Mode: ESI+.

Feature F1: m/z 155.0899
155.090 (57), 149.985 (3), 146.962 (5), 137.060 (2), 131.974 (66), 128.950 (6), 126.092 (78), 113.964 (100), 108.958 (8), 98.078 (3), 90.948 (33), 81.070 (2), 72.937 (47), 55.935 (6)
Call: Likely inorganic or metal-containing ion. A better scan would help confirm this. Eluted at 498 s.

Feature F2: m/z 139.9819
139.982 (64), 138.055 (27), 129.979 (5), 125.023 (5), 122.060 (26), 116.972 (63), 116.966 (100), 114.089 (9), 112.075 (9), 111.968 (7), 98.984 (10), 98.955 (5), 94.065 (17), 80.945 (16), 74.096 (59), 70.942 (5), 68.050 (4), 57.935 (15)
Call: Likely inorganic or metal-containing ion. Eluted at 491 s.

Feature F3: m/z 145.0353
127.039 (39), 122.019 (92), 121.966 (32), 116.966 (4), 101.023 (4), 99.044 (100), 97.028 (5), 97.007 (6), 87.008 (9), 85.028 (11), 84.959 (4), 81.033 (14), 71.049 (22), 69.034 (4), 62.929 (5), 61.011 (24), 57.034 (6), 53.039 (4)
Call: Small ions: 99.044 C5H7O2+, 97.028 C5H5O2+, 87.008 C3H3O3+, 85.028 C4H5O2+, 81.033 C5H5O+, 71.049 C4H7O+. Eluted at 500 s.

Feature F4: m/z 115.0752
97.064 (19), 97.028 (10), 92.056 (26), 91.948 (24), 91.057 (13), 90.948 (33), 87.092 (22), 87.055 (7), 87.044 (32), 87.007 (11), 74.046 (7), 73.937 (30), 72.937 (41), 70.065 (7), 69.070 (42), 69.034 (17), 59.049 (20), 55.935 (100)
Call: Precursor loses H2O to 97.064, C2H4 to 87.044, CH2O2 to 69.070, C2H6O to 69.034. Small ions: 97.064 C6H9O+, 87.055 C3H7N2O+, 87.044 C4H7O2+, 70.065 C4H8N+, 69.070 C5H9+, 69.034 C4H5O+, 59.049 C3H7O+. Eluted at 490 s.

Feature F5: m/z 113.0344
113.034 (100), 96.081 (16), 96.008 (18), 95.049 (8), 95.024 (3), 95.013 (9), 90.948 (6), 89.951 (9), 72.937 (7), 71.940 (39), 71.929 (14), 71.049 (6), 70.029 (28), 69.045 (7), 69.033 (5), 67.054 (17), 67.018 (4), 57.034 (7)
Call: C4H5N2O2+; most likely C4H4N2O2 as [M+H]+. No structure assigned. Eluted at 506 s.

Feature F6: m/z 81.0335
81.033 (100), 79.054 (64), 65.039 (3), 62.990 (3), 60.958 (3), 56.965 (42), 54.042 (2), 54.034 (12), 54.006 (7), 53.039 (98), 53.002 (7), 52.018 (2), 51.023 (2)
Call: The ion is C5H5O+. Eluted at 481 s.

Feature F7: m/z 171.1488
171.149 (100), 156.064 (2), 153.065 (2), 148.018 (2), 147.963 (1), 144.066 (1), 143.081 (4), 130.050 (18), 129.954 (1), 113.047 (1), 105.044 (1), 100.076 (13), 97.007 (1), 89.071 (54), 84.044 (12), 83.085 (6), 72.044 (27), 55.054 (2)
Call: [M+H]+ of C9H18N2O; a weak lead is 3-Cyclohexyl-1,1-dimethylurea, CN(C)C(=O)NC1CCCCC1 or something close to it. Eluted at 482 s.
Annotated peaks: 72.044 = C3H6NO+ (loss of C6H13N); 83.085 = C6H11+ (loss of C3H8N2O); 84.044 = C4H6NO+ (loss of C5H13N); 89.071 = C3H9N2O+ (loss of C6H10); 100.076 = C5H10NO+ (loss of C4H9N); 171.149 = C9H19N2O+ precursor
Structure candidates for C9H18N2O [M+H]+, most likely first: 22% 3-Cyclohexyl-1,1-dimethylurea, CN(C)C(=O)NC1CCCCC1; 78% not listed

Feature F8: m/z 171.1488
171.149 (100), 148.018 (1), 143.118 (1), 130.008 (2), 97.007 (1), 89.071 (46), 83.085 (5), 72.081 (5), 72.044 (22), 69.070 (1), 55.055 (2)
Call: C9H19N2O+; most likely C9H18N2O as [M+H]+. No structure assigned. Eluted at 502 s.
Annotated peaks: 55.055 = C4H7+; 72.044 = C3H6NO+ (loss of C6H13N); 72.081 = C4H10N+ (loss of C5H9NO); 83.085 = C6H11+ (loss of C3H8N2O); 89.071 = C3H9N2O+ (loss of C6H10); 171.149 = C9H19N2O+ precursor
Structure candidates for C9H18N2O [M+H]+, most likely first: 28% 3-Cyclohexyl-1,1-dimethylurea, CN(C)C(=O)NC1CCCCC1; 72% not listed

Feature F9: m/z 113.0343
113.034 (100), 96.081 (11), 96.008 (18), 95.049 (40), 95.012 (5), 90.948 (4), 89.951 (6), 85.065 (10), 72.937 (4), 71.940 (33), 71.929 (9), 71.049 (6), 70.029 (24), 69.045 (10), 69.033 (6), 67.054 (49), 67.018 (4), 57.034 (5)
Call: Likely Uracil, O=c1cc[nH]c(=O)[nH]1 (C4H4N2O2, [M+H]+). Eluted at 488 s.

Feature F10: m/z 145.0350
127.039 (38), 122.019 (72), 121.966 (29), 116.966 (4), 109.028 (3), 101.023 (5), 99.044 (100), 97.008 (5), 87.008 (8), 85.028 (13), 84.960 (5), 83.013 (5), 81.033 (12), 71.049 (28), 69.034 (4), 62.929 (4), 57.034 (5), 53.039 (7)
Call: Small ions: 99.044 C5H7O2+, 87.008 C3H3O3+, 85.028 C4H5O2+, 71.049 C4H7O+. Eluted at 484 s.

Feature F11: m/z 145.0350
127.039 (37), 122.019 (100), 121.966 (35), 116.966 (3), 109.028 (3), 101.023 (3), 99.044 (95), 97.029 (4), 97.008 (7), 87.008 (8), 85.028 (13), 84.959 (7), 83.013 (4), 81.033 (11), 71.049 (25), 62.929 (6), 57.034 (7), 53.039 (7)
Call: Small ions: 99.044 C5H7O2+, 87.008 C3H3O3+, 85.028 C4H5O2+, 71.049 C4H7O+. Eluted at 507 s.

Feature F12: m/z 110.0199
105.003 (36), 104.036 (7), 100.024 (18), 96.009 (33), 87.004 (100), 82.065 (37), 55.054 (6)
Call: Probably not a sample metabolite as such: magnesium adduct ion, MgC2H4N3O+. A better scan would help confirm this. Eluted at 507 s.

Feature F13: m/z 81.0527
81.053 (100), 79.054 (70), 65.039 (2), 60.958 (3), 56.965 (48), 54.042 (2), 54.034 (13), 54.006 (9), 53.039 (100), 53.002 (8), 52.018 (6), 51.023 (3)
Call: No confident match or formula. Eluted at 493 s.

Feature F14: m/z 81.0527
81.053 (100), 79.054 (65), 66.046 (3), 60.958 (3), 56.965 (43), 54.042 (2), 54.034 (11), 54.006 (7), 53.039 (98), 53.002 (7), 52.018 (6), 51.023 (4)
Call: No confident match or formula. Eluted at 484 s.

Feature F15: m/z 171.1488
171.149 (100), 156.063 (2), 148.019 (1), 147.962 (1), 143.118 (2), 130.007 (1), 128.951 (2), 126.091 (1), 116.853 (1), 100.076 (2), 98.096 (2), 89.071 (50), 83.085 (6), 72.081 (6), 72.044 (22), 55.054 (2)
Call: C9H19N2O+; most likely C9H18N2O as [M+H]+. No structure assigned. Eluted at 489 s.
Annotated peaks: 72.044 = C3H6NO+ (loss of C6H13N); 72.081 = C4H10N+ (loss of C5H9NO); 83.085 = C6H11+ (loss of C3H8N2O); 89.071 = C3H9N2O+ (loss of C6H10); 98.096 = C6H12N+ (loss of C3H7NO); 100.076 = C5H10NO+ (loss of C4H9N); 143.118 = C7H15N2O+ (loss of C2H4); 171.149 = C9H19N2O+ precursor
Structure candidates for C9H18N2O [M+H]+, most likely first: 27% 3-Cyclohexyl-1,1-dimethylurea, CN(C)C(=O)NC1CCCCC1; 73% not listed

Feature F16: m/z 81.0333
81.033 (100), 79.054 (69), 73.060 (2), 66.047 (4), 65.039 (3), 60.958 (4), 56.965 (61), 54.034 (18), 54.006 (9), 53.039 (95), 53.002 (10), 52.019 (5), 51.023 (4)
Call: The ion is C5H5O+. Eluted at 504 s.

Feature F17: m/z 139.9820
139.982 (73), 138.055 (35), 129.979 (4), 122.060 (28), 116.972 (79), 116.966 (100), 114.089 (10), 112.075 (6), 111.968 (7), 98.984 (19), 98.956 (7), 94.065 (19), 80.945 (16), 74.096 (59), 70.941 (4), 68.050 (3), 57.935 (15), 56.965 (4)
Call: Likely inorganic or metal-containing ion. Eluted at 498 s.

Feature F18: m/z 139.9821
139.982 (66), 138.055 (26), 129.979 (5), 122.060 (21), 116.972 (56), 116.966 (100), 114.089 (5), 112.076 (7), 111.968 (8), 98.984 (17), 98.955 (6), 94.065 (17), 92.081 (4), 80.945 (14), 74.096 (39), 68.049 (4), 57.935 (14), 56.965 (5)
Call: Likely inorganic or metal-containing ion. Eluted at 485 s.

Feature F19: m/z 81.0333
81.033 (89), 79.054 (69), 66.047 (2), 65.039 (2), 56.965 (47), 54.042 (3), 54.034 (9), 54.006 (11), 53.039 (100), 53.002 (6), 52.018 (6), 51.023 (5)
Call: The ion is C5H5O+. Eluted at 487 s.

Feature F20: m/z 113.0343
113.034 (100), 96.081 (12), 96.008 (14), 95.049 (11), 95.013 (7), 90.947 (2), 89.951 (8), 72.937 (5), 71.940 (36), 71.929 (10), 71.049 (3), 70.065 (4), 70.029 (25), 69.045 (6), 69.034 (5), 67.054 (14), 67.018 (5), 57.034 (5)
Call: C4H5N2O2+; most likely C4H4N2O2 as [M+H]+. No structure assigned. Eluted at 499 s.

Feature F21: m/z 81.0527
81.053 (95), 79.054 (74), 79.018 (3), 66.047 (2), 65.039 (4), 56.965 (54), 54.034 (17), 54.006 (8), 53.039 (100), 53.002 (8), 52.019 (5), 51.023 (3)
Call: Not annotated. Eluted at 500 s.

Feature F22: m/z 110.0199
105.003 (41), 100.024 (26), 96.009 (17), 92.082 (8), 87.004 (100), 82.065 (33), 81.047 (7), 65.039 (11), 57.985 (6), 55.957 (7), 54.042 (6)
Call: Probably not a sample metabolite as such: magnesium adduct ion, MgC2H4N3O+. A better scan would help confirm this. Eluted at 500 s.

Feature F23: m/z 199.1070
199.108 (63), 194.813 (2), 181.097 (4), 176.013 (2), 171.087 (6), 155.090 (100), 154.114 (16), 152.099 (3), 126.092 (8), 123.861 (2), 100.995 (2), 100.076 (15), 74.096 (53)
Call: Small ions: 171.087 C6H11N4O2+, 100.076 C5H10NO+, 74.096 C4H12N+. Eluted at 503 s.

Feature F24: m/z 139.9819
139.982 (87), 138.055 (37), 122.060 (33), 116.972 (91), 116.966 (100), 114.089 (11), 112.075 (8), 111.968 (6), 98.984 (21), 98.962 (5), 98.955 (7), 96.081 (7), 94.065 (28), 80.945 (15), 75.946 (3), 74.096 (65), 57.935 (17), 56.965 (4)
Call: Likely inorganic or metal-containing ion. Eluted at 505 s.

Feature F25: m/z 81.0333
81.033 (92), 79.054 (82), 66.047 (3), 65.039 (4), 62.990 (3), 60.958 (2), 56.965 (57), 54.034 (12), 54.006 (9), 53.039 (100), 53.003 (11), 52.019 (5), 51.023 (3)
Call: The ion is C5H5O+. Eluted at 498 s.

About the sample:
Species: Homo sapiens
Sample: method: LC-MS/MS positive, data-dependent MS2 setting IE2; material: breast milk
Study: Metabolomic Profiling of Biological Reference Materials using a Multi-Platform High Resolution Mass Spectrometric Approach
